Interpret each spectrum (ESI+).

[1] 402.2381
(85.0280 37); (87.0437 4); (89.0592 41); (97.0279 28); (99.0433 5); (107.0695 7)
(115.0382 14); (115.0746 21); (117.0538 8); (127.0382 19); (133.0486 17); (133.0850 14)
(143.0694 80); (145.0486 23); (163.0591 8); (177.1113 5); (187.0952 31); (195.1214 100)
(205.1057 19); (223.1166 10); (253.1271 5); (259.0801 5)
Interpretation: Small ions: 163.0591 C6H11O5+, 143.0694 C7H11O3+, 133.0850 C6H13O3+, 127.0382 C6H7O3+, 117.0538 C5H9O3+, 115.0746 C6H11O2+, 115.0382 C5H7O3+, 107.0695 C4H11O3+, 97.0279 C5H5O2+, 89.0592 C4H9O2+, 85.0280 C4H5O2+. Candidate ion formulas, none certain: C20H37NO5P+ 0.22. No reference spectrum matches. Eluted at 0.5 min.

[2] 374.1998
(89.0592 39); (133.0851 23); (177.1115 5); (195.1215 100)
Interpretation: [M+NH4]+ of C14H28O10; a weak lead is OCCOCCOCCOCCOC1OC(CO)C(O)C(O)C1O or something close to it. Eluted at 0.5 min.
Annotated peaks: m/z 89.0592 C4H9O2+; m/z 133.0851 C6H13O3+; m/z 177.1115 C8H17O4+; m/z 195.1215 C8H19O5+
Chance of each structure for C14H28O10 [M+NH4]+: 0.69 OCCOCCOCCOCCOC1OC(CO)C(O)C(O)C1O; 0.31 none of these

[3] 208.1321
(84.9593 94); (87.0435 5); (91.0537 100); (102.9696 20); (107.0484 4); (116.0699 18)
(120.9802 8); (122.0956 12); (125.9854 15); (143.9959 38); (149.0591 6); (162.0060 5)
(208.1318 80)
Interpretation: Composition C12H18NO2+; not identified further. Eluted at 0.6 min.

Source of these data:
Sample origin: Cucumis melo
Acquired on: Q Exactive
Study design: Melon seeds were treated with Bacillus subtilis or purified extracellular matrix components (TasA, fengycin) and the metabolome of the resulting radicles was profiled by untargeted LC-MS/MS. The design compares treated radicles with water-treated controls.
Treatment: water control
Material: seed radicle
Data set: Bacterized roots 3 (missing samples)
